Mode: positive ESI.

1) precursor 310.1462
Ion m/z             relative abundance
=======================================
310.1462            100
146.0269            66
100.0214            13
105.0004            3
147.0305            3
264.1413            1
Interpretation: Candidate ion formulas, none certain: C16H24NO3S+, score 0.76. Top candidate: [M+H]+ of C16H23NO3S. Under C16H24NO3S+: fragment formulas: 146.0269 C5H8NO2S+, 105.0004 C3H5O2S+, 100.0214 C4H6NS+. RT = 103 s

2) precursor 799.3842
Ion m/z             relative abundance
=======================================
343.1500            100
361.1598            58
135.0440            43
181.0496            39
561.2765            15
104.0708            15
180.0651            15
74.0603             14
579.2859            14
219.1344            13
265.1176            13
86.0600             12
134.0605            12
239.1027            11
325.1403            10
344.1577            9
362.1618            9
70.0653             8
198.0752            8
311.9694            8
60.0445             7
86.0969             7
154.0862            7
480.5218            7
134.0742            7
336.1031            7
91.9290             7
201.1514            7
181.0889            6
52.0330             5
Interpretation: Small ions: 154.0862 C8H12NO2+, 104.0708 C4H10NO2+, 86.0969 C5H12N+, 86.0600 C4H8NO+, 74.0603 C3H8NO+, 70.0653 C4H8N+, 60.0445 C2H6NO+. RT = 103 s

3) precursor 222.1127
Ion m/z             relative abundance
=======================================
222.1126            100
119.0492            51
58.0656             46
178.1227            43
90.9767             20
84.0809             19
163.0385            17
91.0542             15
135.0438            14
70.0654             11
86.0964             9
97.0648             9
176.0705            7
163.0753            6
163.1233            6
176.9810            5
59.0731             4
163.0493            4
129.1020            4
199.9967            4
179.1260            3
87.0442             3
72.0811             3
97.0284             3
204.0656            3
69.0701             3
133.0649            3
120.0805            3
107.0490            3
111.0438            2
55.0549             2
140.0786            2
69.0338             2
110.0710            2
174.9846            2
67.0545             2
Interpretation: Best ion formula, uncertain: C12H16NO3+. Confidence 0.90. RT = 103 s.
Peak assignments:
  222.1126 = C12H16NO3+ precursor
  178.1227 = C11H16NO+
  176.0705 = C10H10NO2+
  163.0753 = C10H11O2+
  163.0385 = C9H7O3+
  135.0438 = C8H7O2+
  133.0649 = C9H9O+
  120.0805 = C8H10N+
  119.0492 = C8H7O+
  111.0438 = C6H7O2+
  107.0490 = C7H7O+
  97.0648 = C6H9O+
  97.0284 = C5H5O2+
  91.0542 = C7H7+
  87.0442 = C4H7O2+
  86.0964 = C5H12N+
  84.0809 = C5H10N+
  72.0811 = C4H10N+
  70.0654 = C4H8N+
  69.0701 = C5H9+
  58.0656 = C3H8N+
  55.0549 = C4H7+

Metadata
Organism or sample type: Mus musculus
Instrument: Q Exactive
Study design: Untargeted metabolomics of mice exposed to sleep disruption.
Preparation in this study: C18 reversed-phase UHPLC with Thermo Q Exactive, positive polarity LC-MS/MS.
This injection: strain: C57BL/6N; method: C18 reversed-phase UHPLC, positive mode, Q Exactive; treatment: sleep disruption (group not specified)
Study: ONR MouseStudy
MassIVE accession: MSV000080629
